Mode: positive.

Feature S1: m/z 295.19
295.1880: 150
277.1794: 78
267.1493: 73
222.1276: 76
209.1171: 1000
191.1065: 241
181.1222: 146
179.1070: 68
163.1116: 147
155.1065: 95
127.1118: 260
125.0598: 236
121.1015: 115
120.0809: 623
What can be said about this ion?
Low-mass fragments fit 163.1116 C11H15O+, 155.1065 C9H15O2+, 127.1118 C8H15O+, 125.0598 C7H9O2+, 120.0809 C8H10N+. Commonly read as 120.0809 (phenylalanine immonium), though other structures fit. Eluted at 3.2 min.

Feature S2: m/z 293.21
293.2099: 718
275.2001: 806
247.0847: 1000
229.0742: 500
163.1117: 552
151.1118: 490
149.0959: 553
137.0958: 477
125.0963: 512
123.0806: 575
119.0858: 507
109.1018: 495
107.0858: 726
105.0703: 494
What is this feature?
Low-mass fragments fit 163.1117 C11H15O+, 151.1118 C10H15O+, 149.0959 C10H13O+, 137.0958 C9H13O+, 125.0963 C8H13O+, 123.0806 C8H11O+, 119.0858 C9H11+, 109.1018 C8H13+, 107.0858 C8H11+, 105.0703 C8H9+. Eluted at 3.2 min.

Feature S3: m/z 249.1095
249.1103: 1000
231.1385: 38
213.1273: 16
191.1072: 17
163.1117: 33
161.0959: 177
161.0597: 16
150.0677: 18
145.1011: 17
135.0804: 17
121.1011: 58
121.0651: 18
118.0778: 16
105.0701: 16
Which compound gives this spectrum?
Low-mass fragments fit 163.1117 C11H15O+, 135.0804 C9H11O+, 121.0651 C8H9O+, 105.0701 C8H9+. Eluted at 3.3 min.

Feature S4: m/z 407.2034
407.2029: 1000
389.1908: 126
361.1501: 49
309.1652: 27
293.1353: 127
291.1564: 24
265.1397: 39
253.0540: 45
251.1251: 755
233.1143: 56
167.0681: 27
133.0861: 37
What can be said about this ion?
No confident match or formula. Eluted at 3.3 min.

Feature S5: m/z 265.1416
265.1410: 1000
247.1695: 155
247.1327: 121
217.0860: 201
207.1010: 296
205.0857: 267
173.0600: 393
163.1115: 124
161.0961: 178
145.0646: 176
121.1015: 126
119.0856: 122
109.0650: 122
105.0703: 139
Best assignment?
Low-mass fragments fit 163.1115 C11H15O+, 119.0856 C9H11+, 109.0650 C7H9O+. Eluted at 3.3 min.

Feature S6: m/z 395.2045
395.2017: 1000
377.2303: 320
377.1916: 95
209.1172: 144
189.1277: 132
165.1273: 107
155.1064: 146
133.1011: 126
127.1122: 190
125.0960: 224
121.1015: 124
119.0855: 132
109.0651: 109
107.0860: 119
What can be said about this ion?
Low-mass fragments fit 165.1273 C11H17O+, 155.1064 C9H15O2+, 133.1011 C10H13+, 127.1122 C8H15O+, 125.0960 C8H13O+, 119.0855 C9H11+, 109.0651 C7H9O+, 107.0860 C8H11+. Eluted at 3.3 min.

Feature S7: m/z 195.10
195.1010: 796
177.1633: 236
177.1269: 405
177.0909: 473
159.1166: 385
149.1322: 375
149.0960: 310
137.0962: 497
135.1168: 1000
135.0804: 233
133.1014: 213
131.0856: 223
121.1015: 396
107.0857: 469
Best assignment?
Low-mass fragments fit 149.0960 C10H13O+, 137.0962 C9H13O+, 135.1168 C10H15+, 135.0804 C9H11O+, 133.1014 C10H13+, 131.0856 C10H11+, 107.0857 C8H11+. Eluted at 3.3 min.

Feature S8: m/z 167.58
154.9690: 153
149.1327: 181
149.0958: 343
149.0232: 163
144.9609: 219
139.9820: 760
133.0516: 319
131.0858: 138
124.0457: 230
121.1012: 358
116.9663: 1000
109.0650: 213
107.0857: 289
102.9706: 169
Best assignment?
Unknown. Eluted at 3.3 min.

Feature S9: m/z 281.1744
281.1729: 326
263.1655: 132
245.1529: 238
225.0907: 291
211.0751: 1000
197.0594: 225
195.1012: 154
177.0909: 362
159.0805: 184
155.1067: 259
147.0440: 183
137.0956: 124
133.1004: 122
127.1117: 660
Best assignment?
Low-mass fragments fit 155.1067 C9H15O2+, 133.1004 C10H13+, 127.1117 C8H15O+. Eluted at 3.4 min.

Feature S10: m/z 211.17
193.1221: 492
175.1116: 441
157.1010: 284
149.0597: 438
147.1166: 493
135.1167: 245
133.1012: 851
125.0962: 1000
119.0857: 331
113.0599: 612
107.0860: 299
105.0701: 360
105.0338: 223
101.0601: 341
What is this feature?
Low-mass fragments fit 135.1167 C10H15+, 125.0962 C8H13O+, 113.0599 C6H9O2+, 107.0860 C8H11+, 101.0601 C5H9O2+. Eluted at 3.4 min.

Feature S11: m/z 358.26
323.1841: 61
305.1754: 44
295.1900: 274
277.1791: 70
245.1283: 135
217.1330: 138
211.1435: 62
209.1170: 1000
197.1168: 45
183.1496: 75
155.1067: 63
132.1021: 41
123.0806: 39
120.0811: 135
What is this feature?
Low-mass fragments fit 155.1067 C9H15O2+, 120.0811 C8H10N+. Eluted at 3.4 min.

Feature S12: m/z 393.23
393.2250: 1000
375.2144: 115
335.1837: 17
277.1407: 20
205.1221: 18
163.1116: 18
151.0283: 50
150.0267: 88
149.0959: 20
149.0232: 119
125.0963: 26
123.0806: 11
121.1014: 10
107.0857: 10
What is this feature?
Low-mass fragments fit 163.1116 C11H15O+, 149.0959 C10H13O+, 125.0963 C8H13O+, 123.0806 C8H11O+, 107.0857 C8H11+. Eluted at 3.4 min.

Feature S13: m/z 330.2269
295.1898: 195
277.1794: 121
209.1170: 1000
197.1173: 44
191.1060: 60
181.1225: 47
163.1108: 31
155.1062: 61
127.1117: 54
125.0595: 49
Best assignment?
Low-mass fragments fit 127.1117 C8H15O+. Eluted at 3.4 min.

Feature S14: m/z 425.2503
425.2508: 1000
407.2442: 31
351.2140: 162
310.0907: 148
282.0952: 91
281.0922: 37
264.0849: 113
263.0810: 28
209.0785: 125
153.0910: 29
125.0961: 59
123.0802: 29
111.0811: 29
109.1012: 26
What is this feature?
Low-mass fragments fit 125.0961 C8H13O+, 123.0802 C8H11O+, 111.0811 C7H11O+, 109.1012 C8H13+. Eluted at 3.4 min.

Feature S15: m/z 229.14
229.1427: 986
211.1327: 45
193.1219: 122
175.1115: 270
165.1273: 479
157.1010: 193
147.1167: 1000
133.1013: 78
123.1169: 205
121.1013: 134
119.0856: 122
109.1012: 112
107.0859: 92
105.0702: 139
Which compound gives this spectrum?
Not annotated. Eluted at 3.4 min.

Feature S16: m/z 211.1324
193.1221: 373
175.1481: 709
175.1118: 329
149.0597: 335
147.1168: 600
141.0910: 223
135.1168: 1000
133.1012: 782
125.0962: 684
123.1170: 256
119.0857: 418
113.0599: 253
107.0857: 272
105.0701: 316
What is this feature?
Low-mass fragments fit 147.1168 C11H15+, 141.0910 C8H13O2+, 135.1168 C10H15+, 133.1012 C10H13+, 125.0962 C8H13O+, 123.1170 C9H15+, 119.0857 C9H11+, 113.0599 C6H9O2+, 107.0857 C8H11+, 105.0701 C8H9+. Eluted at 3.4 min.

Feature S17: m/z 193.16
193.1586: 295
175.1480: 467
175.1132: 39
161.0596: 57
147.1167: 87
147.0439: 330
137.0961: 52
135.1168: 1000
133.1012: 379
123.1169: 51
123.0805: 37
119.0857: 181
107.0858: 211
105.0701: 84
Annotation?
Low-mass fragments fit 147.1167 C11H15+, 137.0961 C9H13O+, 135.1168 C10H15+, 133.1012 C10H13+, 123.1169 C9H15+, 119.0857 C9H11+, 107.0858 C8H11+, 105.0701 C8H9+. Eluted at 3.4 min.

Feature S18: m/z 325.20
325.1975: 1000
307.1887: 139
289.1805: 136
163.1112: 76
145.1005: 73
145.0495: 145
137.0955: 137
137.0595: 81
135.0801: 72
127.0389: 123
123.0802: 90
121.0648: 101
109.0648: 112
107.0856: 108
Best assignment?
Low-mass fragments fit 145.1005 C11H13+, 145.0495 C6H9O4+, 127.0389 C6H7O3+, 123.0802 C8H11O+, 121.0648 C8H9O+, 109.0648 C7H9O+, 107.0856 C8H11+. Eluted at 3.5 min.

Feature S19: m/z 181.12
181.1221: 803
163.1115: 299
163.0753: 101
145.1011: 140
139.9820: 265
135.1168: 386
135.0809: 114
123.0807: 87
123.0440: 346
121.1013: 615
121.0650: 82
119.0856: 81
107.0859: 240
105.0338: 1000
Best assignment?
Low-mass fragments fit 135.0809 C9H11O+, 123.0807 C8H11O+, 121.0650 C8H9O+, 107.0859 C8H11+. Eluted at 3.5 min.

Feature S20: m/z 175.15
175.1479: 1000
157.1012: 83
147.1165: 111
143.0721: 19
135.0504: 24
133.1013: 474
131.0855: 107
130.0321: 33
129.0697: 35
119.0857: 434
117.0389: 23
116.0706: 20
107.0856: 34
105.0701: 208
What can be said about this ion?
Low-mass fragments fit 133.1013 C10H13+, 131.0855 C10H11+, 119.0857 C9H11+, 107.0856 C8H11+, 105.0701 C8H9+. Eluted at 3.5 min.

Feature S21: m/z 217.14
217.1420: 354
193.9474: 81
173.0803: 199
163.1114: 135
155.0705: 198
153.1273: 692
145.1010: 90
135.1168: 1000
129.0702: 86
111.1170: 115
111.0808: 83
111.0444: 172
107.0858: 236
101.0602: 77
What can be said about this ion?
Unassigned. Eluted at 3.5 min.

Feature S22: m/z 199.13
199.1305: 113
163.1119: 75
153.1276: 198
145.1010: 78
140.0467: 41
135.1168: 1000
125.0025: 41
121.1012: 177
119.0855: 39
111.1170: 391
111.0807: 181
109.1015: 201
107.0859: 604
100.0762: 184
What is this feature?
No annotation. Eluted at 3.5 min.

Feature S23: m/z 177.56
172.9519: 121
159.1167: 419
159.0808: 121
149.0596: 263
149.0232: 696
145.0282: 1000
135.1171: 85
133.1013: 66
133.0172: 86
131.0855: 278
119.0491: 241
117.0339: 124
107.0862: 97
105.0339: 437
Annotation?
No annotation. Eluted at 3.6 min.

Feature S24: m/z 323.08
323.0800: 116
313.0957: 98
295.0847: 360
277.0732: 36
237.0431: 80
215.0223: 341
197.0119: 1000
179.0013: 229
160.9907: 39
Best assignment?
Likely metal adduct ion. Estimated probability 0.71. Eluted at 3.6 min.

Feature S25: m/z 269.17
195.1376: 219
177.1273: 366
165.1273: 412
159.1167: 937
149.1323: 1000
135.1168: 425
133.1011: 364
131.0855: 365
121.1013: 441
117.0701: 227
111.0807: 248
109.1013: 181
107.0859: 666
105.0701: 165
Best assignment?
Low-mass fragments fit 165.1273 C11H17O+, 149.1323 C11H17+, 135.1168 C10H15+, 133.1011 C10H13+, 111.0807 C7H11O+, 109.1013 C8H13+, 107.0859 C8H11+, 105.0701 C8H9+. Eluted at 3.6 min.

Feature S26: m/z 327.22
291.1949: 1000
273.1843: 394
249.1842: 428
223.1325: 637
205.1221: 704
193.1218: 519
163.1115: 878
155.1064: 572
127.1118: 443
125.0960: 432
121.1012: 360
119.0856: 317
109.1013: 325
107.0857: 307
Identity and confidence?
Low-mass fragments fit 163.1115 C11H15O+, 127.1118 C8H15O+, 125.0960 C8H13O+, 119.0856 C9H11+, 109.1013 C8H13+, 107.0857 C8H11+. Eluted at 3.6 min.

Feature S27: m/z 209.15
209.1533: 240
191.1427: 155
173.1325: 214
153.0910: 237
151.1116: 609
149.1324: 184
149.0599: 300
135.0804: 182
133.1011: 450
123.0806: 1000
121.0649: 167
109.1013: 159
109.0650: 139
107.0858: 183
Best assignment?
No annotation. Eluted at 3.6 min.

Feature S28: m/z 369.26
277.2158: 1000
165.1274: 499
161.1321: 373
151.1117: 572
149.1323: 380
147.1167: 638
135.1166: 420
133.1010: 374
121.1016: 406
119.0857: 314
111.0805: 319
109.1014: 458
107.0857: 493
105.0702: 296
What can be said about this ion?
Low-mass fragments fit 165.1274 C11H17O+, 161.1321 C12H17+, 151.1117 C10H15O+, 149.1323 C11H17+, 147.1167 C11H15+, 135.1166 C10H15+, 133.1010 C10H13+, 119.0857 C9H11+, 111.0805 C7H11O+, 109.1014 C8H13+, 107.0857 C8H11+, 105.0702 C8H9+. Eluted at 3.6 min.

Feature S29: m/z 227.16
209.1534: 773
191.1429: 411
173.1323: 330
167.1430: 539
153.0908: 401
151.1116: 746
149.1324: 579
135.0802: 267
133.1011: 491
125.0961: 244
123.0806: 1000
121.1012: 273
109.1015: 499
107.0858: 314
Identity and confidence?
No confident match or formula. Eluted at 3.6 min.

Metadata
The study covers: Homo sapiens, Felis catus
Acquired on: qExactive
Method: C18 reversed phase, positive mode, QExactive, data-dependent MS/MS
Extract: 70% methanol swab extract
Dataset: Fermentation Festival Samples GNPS
Keywords: Fermentation
Accession: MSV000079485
